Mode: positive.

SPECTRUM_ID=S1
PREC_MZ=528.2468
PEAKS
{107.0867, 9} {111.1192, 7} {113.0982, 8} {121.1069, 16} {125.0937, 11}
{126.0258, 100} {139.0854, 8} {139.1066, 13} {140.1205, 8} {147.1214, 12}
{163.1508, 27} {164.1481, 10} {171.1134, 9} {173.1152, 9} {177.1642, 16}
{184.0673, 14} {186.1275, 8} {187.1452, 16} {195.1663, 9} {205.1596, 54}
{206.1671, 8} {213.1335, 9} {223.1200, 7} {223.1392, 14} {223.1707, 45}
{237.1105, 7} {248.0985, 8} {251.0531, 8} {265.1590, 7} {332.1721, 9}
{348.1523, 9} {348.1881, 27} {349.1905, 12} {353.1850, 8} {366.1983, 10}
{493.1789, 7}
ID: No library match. Formula: undetermined. Losses from the precursor: C6H12O6 to 348.1881. Small ions: 113.0982 C7H13O+, 107.0867 C8H11+. Observed at 3.4 min.

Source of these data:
Source given for the study: animalia
Mass spectrometer: maXis
Preparation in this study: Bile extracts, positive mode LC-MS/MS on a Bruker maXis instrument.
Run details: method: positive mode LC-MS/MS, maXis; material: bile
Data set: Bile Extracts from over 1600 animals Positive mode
Keywords: Bile Acids, Animals, Bile Salts
